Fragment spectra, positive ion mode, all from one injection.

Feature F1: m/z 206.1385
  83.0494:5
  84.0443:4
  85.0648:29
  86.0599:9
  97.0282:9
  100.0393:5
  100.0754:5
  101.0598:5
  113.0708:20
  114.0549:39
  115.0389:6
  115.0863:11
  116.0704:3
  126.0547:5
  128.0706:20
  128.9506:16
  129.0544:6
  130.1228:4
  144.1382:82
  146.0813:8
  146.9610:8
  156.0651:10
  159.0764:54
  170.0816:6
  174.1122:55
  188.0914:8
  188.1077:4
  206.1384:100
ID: Ion C9H20NO4+, likely [M+H]+ of C9H19NO4; structure open. (p = 0.83). RT = 23 s.
Peaks:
- 206.1384 C9H20NO4+ (precursor)
- 174.1122 C8H16NO3+
- 146.0813 C6H12NO3+
- 144.1382 C8H18NO+
- 130.1228 C7H16NO+
- 129.0544 C6H9O3+
- 128.0706 C6H10NO2+
- 126.0547 C6H8NO2+
- 101.0598 C5H9O2+
- 100.0754 C5H10NO+
- 100.0393 C4H6NO2+
- 97.0282 C5H5O2+
- 86.0599 C4H8NO+
- 85.0648 C5H9O+
- 84.0443 C4H6NO+
- 83.0494 C5H7O+

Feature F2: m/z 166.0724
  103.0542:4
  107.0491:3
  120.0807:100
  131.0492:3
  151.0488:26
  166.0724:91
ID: Ion formula probably C6H8N5O+. RT = 35 s

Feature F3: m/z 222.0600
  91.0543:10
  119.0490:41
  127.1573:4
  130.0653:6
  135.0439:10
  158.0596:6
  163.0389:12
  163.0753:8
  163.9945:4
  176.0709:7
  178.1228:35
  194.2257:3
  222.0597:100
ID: Small ions: 130.0653 C9H8N+, 91.0543 C7H7+. RT = 110 s

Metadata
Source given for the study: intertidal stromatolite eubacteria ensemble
MS platform: Q Exactive
Preparation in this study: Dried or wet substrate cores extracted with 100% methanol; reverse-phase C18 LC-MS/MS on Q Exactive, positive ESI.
Material: stromatolite substrate core
Core depth: middle
Setting: Lower of pool
Method: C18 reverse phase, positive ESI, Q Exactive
Time: day 2
Extract: methanol (100%)
Project: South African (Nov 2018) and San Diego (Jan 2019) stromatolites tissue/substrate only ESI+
